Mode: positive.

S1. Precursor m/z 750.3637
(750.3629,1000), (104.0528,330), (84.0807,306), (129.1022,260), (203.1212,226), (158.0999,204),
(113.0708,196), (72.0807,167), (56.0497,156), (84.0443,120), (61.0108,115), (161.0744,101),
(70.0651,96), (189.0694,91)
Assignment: Low-mass fragments fit 129.1022 C6H13N2O+, 113.0708 C5H9N2O+, 84.0807 C5H10N+, 84.0443 C4H6NO+, 72.0807 C4H10N+, 70.0651 C4H8N+, 56.0497 C3H6N+. Commonly read as 84.0807 (lysine or pipecolate immonium), 84.0443 (glutamate or glutamine fragment), 70.0651 (proline immonium), though other structures fit. RT = 3.2 min

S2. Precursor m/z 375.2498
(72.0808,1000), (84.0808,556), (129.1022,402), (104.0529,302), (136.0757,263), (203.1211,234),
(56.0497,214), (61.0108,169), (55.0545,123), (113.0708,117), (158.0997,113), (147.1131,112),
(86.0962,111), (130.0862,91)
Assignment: Low-mass fragments fit 147.1131 C6H15N2O2+, 136.0757 C8H10NO+, 130.0862 C6H12NO2+, 129.1022 C6H13N2O+, 113.0708 C5H9N2O+, 86.0962 C5H12N+, 84.0808 C5H10N+, 72.0808 C4H10N+, 56.0497 C3H6N+, 55.0545 C4H7+. Commonly read as 136.0757 (tyrosine immonium), 84.0808 (lysine or pipecolate immonium), though other structures fit. Ranked ion formulas (unconfirmed): C19H39N2OS2+ 0.22. RT = 3.3 min

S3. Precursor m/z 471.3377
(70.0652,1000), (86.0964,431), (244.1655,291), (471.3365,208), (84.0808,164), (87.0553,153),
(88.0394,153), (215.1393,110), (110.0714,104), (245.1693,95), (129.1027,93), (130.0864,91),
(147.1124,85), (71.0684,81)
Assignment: Likely formula C23H43N5O5 ([M+H]+, ion C23H44N5O5+). Likely class: Polypeptides. What was isolated is the M+1 isotope of that ion. RT = 3.3 min

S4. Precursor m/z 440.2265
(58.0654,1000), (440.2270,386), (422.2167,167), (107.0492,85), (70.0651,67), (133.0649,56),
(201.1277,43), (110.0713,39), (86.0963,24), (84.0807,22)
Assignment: Tentatively CN(C)CC(c1ccc(OC2OC(C(=O)O)C(O)C(O)C2O)cc1)C1(O)CCCCC1 or a related isomer (C22H33NO8, [M+H]+). RT = 3.4 min.
Candidates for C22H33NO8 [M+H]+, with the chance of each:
  CN(C)CC(c1ccc(OC2OC(C(=O)O)C(O)C(O)C2O)cc1)C1(O)CCCCC1: 0.67
  not listed: 0.33
Peak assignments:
  440.2270 C22H34NO8+ (precursor)
  422.2167 C22H32NO7+ loss of H2O
  201.1277 C14H17O+
  133.0649 C9H9O+
  107.0492 C7H7O+
  70.0651 C4H8N+
  58.0654 C3H8N+

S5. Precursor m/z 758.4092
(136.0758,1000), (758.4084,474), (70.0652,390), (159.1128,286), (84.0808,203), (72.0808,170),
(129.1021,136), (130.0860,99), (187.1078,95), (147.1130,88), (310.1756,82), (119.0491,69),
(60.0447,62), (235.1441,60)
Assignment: Low-mass fragments fit 159.1128 C7H15N2O2+, 147.1130 C6H15N2O2+, 136.0758 C8H10NO+, 130.0860 C6H12NO2+, 129.1021 C6H13N2O+, 84.0808 C5H10N+, 72.0808 C4H10N+, 70.0652 C4H8N+, 60.0447 C2H6NO+. Commonly read as 136.0758 (tyrosine immonium), 84.0808 (lysine or pipecolate immonium), 70.0652 (proline immonium), though other structures fit. RT = 3.4 min

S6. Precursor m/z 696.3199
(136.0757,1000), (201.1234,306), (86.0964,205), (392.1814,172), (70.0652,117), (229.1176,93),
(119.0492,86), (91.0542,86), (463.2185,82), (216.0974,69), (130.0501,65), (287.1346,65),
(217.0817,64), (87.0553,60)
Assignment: Likely formula C30H45N7O12 ([M+H]+, ion C30H46N7O12+). RT = 3.5 min.
Peak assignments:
  392.1814 C19H26N3O6+
  229.1176 C10H17N2O4+
  217.0817 C8H13N2O5+
  216.0974 C8H14N3O4+
  201.1234 C9H17N2O3+
  136.0757 C8H10NO+
  130.0501 C5H8NO3+
  119.0492 C8H7O+
  91.0542 C7H7+
  87.0553 C3H7N2O+
  86.0964 C5H12N+
  70.0652 C4H8N+

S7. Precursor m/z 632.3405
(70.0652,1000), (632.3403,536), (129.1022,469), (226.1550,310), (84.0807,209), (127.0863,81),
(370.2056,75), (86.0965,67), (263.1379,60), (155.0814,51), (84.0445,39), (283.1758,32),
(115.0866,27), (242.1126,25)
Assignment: Likely formula C30H45N7O8 ([M+H]+, ion C30H46N7O8+). RT = 3.5 min.
Candidates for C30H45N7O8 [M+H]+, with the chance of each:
  NCCCCC(NC(=O)C1CCCN1C(=O)CNC(=O)C(N)CO)C(=O)N1CCCC1C(=O)NC(Cc1ccccc1)C(=O)O (in silico): 0.18
  not listed: 0.82
Peak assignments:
  632.3403 C30H46N7O8+ (precursor)
  226.1550 C11H20N3O2+
  155.0814 C7H11N2O2+
  129.1022 C6H13N2O+
  127.0863 C6H11N2O+
  86.0965 C5H12N+
  84.0807 C5H10N+
  70.0652 C4H8N+

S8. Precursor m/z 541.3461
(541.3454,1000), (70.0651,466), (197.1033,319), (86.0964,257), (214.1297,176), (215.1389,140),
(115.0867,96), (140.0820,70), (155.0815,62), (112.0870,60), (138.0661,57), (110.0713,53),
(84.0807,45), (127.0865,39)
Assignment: Low-mass fragments fit 155.0815 C7H11N2O2+, 140.0820 C6H10N3O+, 138.0661 C6H8N3O+, 127.0865 C6H11N2O+, 115.0867 C5H11N2O+, 112.0870 C5H10N3+, 110.0713 C5H8N3+, 86.0964 C5H12N+, 84.0807 C5H10N+, 70.0651 C4H8N+. Commonly read as 86.0964 (leucine or isoleucine immonium), 70.0651 (proline immonium), though other structures fit. RT = 3.6 min

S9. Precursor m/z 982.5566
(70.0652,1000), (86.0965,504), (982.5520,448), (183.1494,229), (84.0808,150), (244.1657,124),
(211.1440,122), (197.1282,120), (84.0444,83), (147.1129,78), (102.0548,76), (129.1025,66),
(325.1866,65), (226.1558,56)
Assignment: Tentative composition C44H76N11O14+. RT = 3.6 min.
Candidates, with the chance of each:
  CC(C)CC(N)C(=O)NC(C(=O)NC(CCC(=O)O)C(=O)NC(C)C(=O)N1CCCC1C(=O)NC(CC(C)C)C(=O)NC(CC(N)=O)C(=O)N1CCCC1C(=O)NC(CCCCN)C(=O)O)C(C)O as [M+H]+: 0.11
  CC(C)CC(N)C(=O)NC(CO)C(=O)NC(CO)C(=O)N1CCCC1C(=O)NC(C(=O)NC(C(=O)NC(CCCCN)C(=O)NC(CO)C(=O)NC(Cc1ccccc1)C(=O)O)C(C)O)C(C)C as [M+NH4]+: 0.07
  not listed: 0.82
Peak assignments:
  982.5520 C44H76N11O14+ (precursor)
  244.1657 C11H22N3O3+
  226.1558 C11H20N3O2+
  211.1440 C11H19N2O2+
  197.1282 C10H17N2O2+
  183.1494 C10H19N2O+
  147.1129 C6H15N2O2+
  129.1025 C6H13N2O+
  102.0548 C4H8NO2+
  86.0965 C5H12N+
  84.0808 C5H10N+
  84.0444 C4H6NO+
  70.0652 C4H8N+

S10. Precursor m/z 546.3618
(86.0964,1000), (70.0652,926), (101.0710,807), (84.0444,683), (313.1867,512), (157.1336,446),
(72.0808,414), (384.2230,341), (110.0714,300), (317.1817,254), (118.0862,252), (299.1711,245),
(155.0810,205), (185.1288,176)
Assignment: Low-mass fragments fit 157.1336 C8H17N2O+, 118.0862 C5H12NO2+, 110.0714 C5H8N3+, 101.0710 C4H9N2O+, 86.0964 C5H12N+, 84.0444 C4H6NO+, 72.0808 C4H10N+, 70.0652 C4H8N+. Commonly read as 110.0714 (histidine immonium), 86.0964 (leucine or isoleucine immonium), 84.0444 (glutamate or glutamine fragment), though other structures fit. RT = 3.6 min

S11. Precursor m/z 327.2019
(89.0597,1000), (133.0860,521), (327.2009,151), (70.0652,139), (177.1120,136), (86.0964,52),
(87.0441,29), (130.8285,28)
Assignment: Low-mass fragments fit 133.0860 C6H13O3+, 89.0597 C4H9O2+, 86.0964 C5H12N+, 70.0652 C4H8N+. Commonly read as 133.0860 (polyethylene glycol unit), 89.0597 (polyethylene glycol unit), though other structures fit. Ranked ion formulas (unconfirmed): C15H27N4O4+ 0.13. RT = 3.7 min

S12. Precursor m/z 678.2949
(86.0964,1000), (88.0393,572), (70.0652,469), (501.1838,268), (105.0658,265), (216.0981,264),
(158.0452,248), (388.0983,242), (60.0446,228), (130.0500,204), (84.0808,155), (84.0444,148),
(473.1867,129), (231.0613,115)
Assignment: Tentative composition C26H44N7O14+. Another ion of the same compound would help confirm this. RT = 3.7 min.
Peak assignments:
  501.1838 C20H29N4O11+ loss of C6H15N3O3
  388.0983 C14H18N3O10+
  231.0613 C8H11N2O6+
  216.0981 C8H14N3O4+
  130.0500 C5H8NO3+
  105.0658 C3H9N2O2+
  88.0393 C3H6NO2+
  86.0964 C5H12N+
  84.0808 C5H10N+
  84.0444 C4H6NO+
  70.0652 C4H8N+
  60.0446 C2H6NO+

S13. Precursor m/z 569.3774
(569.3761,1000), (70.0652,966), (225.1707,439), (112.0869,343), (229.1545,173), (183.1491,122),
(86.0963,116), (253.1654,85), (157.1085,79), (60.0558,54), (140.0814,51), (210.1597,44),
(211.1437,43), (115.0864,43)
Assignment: Likely formula C26H48N8O6 ([M+H]+, ion C26H49N8O6+). RT = 3.8 min.
Peak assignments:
  569.3761 C26H49N8O6+ (precursor)
  229.1545 C11H21N2O3+
  225.1707 C11H21N4O+
  211.1437 C11H19N2O2+
  210.1597 C11H20N3O+
  183.1491 C10H19N2O+
  157.1085 C6H13N4O+
  140.0814 C6H10N3O+
  115.0864 C5H11N2O+
  112.0869 C5H10N3+
  86.0963 C5H12N+
  70.0652 C4H8N+

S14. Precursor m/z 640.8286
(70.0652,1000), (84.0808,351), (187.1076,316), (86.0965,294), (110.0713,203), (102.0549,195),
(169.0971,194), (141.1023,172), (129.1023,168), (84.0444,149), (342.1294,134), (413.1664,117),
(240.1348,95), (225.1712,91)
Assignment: Low-mass fragments fit 169.0971 C8H13N2O2+, 141.1023 C7H13N2O+, 129.1023 C6H13N2O+, 110.0713 C5H8N3+, 102.0549 C4H8NO2+, 86.0965 C5H12N+, 84.0808 C5H10N+, 84.0444 C4H6NO+, 70.0652 C4H8N+. Commonly read as 110.0713 (histidine immonium), 86.0965 (leucine or isoleucine immonium), 84.0808 (lysine or pipecolate immonium), though other structures fit. RT = 3.8 min

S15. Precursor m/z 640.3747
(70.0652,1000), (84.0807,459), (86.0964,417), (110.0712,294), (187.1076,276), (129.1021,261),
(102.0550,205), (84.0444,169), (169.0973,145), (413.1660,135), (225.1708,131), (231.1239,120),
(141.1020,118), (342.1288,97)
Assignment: Low-mass fragments fit 169.0973 C8H13N2O2+, 141.1020 C7H13N2O+, 129.1021 C6H13N2O+, 110.0712 C5H8N3+, 102.0550 C4H8NO2+, 86.0964 C5H12N+, 84.0807 C5H10N+, 84.0444 C4H6NO+, 70.0652 C4H8N+. Commonly read as 110.0712 (histidine immonium), 86.0964 (leucine or isoleucine immonium), 84.0807 (lysine or pipecolate immonium), though other structures fit. RT = 3.8 min

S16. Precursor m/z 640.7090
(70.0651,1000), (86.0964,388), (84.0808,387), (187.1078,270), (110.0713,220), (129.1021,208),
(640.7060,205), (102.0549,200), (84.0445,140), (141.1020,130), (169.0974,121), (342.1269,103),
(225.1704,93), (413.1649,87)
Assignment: Low-mass fragments fit 169.0974 C8H13N2O2+, 141.1020 C7H13N2O+, 129.1021 C6H13N2O+, 110.0713 C5H8N3+, 102.0549 C4H8NO2+, 86.0964 C5H12N+, 84.0808 C5H10N+, 84.0445 C4H6NO+, 70.0651 C4H8N+. Commonly read as 110.0713 (histidine immonium), 86.0964 (leucine or isoleucine immonium), 84.0808 (lysine or pipecolate immonium), though other structures fit. RT = 3.8 min

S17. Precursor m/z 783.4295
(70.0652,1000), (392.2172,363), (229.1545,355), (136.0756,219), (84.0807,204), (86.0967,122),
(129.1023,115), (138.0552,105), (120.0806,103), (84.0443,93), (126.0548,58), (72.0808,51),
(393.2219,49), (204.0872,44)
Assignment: Tentatively Tyr-Pro-Ile, CCC(C)C(NC(=O)C1CCCN1C(=O)C(N)Cc1ccc(O)cc1)C(=O)O or a related isomer (C20H29N3O5, [2M+H]+). Another ion of the same compound would help confirm this. RT = 3.8 min.
Peak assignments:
  392.2172 C20H30N3O5+
  229.1545 C11H21N2O3+
  138.0552 C7H8NO2+
  136.0756 C8H10NO+
  129.1023 C6H13N2O+
  126.0548 C6H8NO2+
  120.0806 C8H10N+
  86.0967 C5H12N+
  84.0807 C5H10N+
  84.0443 C4H6NO+
  72.0808 C4H10N+
  70.0652 C4H8N+

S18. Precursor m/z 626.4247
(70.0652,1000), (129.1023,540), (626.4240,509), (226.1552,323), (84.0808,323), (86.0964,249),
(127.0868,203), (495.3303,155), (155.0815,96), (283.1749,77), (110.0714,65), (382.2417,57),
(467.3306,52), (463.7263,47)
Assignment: Low-mass fragments fit 155.0815 C7H11N2O2+, 129.1023 C6H13N2O+, 127.0868 C6H11N2O+, 110.0714 C5H8N3+, 86.0964 C5H12N+, 84.0808 C5H10N+, 70.0652 C4H8N+. Commonly read as 86.0964 (leucine or isoleucine immonium), 84.0808 (lysine or pipecolate immonium), 70.0652 (proline immonium), though other structures fit. RT = 3.8 min

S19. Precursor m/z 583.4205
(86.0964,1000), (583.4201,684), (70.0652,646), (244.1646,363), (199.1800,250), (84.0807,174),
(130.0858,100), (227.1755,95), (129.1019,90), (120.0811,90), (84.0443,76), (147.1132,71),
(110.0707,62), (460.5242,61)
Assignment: Low-mass fragments fit 147.1132 C6H15N2O2+, 129.1019 C6H13N2O+, 120.0811 C8H10N+, 110.0707 C5H8N3+, 86.0964 C5H12N+, 84.0807 C5H10N+, 84.0443 C4H6NO+, 70.0652 C4H8N+. Commonly read as 86.0964 (leucine or isoleucine immonium), 84.0807 (lysine or pipecolate immonium), 70.0652 (proline immonium), though other structures fit. RT = 3.9 min

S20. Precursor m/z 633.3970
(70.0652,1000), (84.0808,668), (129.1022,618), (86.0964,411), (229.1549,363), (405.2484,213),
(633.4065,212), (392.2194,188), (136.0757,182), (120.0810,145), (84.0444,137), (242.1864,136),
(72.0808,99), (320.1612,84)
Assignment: Tentatively CC(C)CC(N)C(=O)NC(CC(C)C)C(=O)N1CCCC1C(=O)NC(Cc1ccc(O)cc1)C(=O)NC(CCCCN)C(=O)O or a related isomer (C32H52N6O7, [M+H]+). RT = 3.9 min.
Peak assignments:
  405.2484 C21H33N4O4+
  320.1612 C16H22N3O4+
  242.1864 C12H24N3O2+
  229.1549 C11H21N2O3+
  136.0757 C8H10NO+
  129.1022 C6H13N2O+
  120.0810 C8H10N+
  86.0964 C5H12N+
  84.0808 C5H10N+
  84.0444 C4H6NO+
  72.0808 C4H10N+
  70.0652 C4H8N+

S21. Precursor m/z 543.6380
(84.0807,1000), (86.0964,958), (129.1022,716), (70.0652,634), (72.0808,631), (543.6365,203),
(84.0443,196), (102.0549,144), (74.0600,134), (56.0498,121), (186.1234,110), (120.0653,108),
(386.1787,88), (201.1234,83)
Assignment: Low-mass fragments fit 129.1022 C6H13N2O+, 120.0653 C4H10NO3+, 102.0549 C4H8NO2+, 86.0964 C5H12N+, 84.0807 C5H10N+, 84.0443 C4H6NO+, 74.0600 C3H8NO+, 72.0808 C4H10N+, 70.0652 C4H8N+, 56.0498 C3H6N+. Commonly read as 86.0964 (leucine or isoleucine immonium), 84.0807 (lysine or pipecolate immonium), 84.0443 (glutamate or glutamine fragment), though other structures fit. RT = 3.9 min

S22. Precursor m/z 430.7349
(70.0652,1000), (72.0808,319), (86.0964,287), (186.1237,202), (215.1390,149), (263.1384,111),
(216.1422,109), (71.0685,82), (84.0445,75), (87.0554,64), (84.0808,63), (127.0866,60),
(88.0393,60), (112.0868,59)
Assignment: Low-mass fragments fit 127.0866 C6H11N2O+, 112.0868 C5H10N3+, 88.0393 C3H6NO2+, 87.0554 C3H7N2O+, 86.0964 C5H12N+, 84.0808 C5H10N+, 84.0445 C4H6NO+, 72.0808 C4H10N+, 70.0652 C4H8N+. Commonly read as 86.0964 (leucine or isoleucine immonium), 70.0652 (proline immonium), though other structures fit. RT = 4.0 min

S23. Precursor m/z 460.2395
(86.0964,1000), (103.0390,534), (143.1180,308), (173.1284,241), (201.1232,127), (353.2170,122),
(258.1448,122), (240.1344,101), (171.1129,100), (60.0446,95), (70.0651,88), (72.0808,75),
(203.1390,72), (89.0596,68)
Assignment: Low-mass fragments fit 173.1284 C8H17N2O2+, 171.1129 C8H15N2O2+, 143.1180 C7H15N2O+, 103.0390 C4H7O3+, 89.0596 C4H9O2+, 86.0964 C5H12N+, 72.0808 C4H10N+, 70.0651 C4H8N+, 60.0446 C2H6NO+. Commonly read as 86.0964 (leucine or isoleucine immonium), though other structures fit. RT = 4.0 min

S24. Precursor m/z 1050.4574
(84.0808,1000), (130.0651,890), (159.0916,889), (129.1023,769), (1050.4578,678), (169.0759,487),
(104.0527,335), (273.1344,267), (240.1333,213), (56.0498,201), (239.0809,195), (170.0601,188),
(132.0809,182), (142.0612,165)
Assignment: Low-mass fragments fit 159.0916 C10H11N2+, 142.0612 C5H8N3O2+, 132.0809 C9H10N+, 130.0651 C9H8N+, 129.1023 C6H13N2O+, 84.0808 C5H10N+, 56.0498 C3H6N+. Commonly read as 159.0916 (tryptophan immonium), 130.0651 (indole methylene), 84.0808 (lysine or pipecolate immonium), though other structures fit. RT = 4.0 min

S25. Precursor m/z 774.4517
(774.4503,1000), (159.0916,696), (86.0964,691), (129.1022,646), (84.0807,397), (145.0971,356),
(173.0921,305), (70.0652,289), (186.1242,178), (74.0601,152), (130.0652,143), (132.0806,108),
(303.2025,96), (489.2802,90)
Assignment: Tentative composition C37H60N9O9+. RT = 4.1 min.
Peak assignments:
  774.4503 C37H60N9O9+ (precursor)
  303.2025 C13H27N4O4+
  186.1242 C8H16N3O2+
  173.0921 C7H13N2O3+
  159.0916 C10H11N2+
  145.0971 C6H13N2O2+
  132.0806 C9H10N+
  130.0652 C9H8N+
  129.1022 C6H13N2O+
  86.0964 C5H12N+
  84.0807 C5H10N+
  74.0601 C3H8NO+
  70.0652 C4H8N+

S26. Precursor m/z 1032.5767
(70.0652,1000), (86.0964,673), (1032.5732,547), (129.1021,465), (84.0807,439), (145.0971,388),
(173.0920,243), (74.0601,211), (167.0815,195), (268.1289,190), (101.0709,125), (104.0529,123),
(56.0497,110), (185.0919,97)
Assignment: Low-mass fragments fit 173.0920 C7H13N2O3+, 167.0815 C8H11N2O2+, 145.0971 C6H13N2O2+, 129.1021 C6H13N2O+, 101.0709 C4H9N2O+, 86.0964 C5H12N+, 84.0807 C5H10N+, 74.0601 C3H8NO+, 70.0652 C4H8N+, 56.0497 C3H6N+. Commonly read as 86.0964 (leucine or isoleucine immonium), 84.0807 (lysine or pipecolate immonium), 70.0652 (proline immonium), though other structures fit. RT = 4.1 min

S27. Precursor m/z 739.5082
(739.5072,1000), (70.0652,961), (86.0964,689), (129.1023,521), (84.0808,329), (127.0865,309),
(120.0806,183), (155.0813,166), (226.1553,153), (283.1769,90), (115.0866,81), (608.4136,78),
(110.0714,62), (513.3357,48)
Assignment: Low-mass fragments fit 155.0813 C7H11N2O2+, 129.1023 C6H13N2O+, 127.0865 C6H11N2O+, 120.0806 C8H10N+, 115.0866 C5H11N2O+, 110.0714 C5H8N3+, 86.0964 C5H12N+, 84.0808 C5H10N+, 70.0652 C4H8N+. Commonly read as 120.0806 (phenylalanine immonium), 86.0964 (leucine or isoleucine immonium), 84.0808 (lysine or pipecolate immonium), though other structures fit. RT = 4.1 min

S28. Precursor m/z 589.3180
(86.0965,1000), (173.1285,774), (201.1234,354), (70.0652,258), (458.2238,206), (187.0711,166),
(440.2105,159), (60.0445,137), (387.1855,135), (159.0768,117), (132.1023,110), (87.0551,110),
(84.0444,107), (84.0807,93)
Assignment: Low-mass fragments fit 173.1285 C8H17N2O2+, 159.0768 C6H11N2O3+, 132.1023 C6H14NO2+, 87.0551 C3H7N2O+, 86.0965 C5H12N+, 84.0807 C5H10N+, 84.0444 C4H6NO+, 70.0652 C4H8N+, 60.0445 C2H6NO+. Commonly read as 86.0965 (leucine or isoleucine immonium), 70.0652 (proline immonium), though other structures fit. RT = 4.1 min

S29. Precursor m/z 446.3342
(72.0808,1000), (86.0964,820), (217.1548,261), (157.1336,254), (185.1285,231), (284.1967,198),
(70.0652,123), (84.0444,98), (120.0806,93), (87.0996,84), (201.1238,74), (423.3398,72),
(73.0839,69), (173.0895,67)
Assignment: Low-mass fragments fit 157.1336 C8H17N2O+, 120.0806 C8H10N+, 86.0964 C5H12N+, 84.0444 C4H6NO+, 72.0808 C4H10N+, 70.0652 C4H8N+. Commonly read as 86.0964 (leucine or isoleucine immonium), though other structures fit. RT = 4.1 min

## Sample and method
Organism: Homo sapiens
Acquired on: Q Exactive
This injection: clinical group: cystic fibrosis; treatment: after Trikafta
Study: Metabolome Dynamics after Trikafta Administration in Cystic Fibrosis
Keywords: Cystic fibrosis, TRIKAFTA
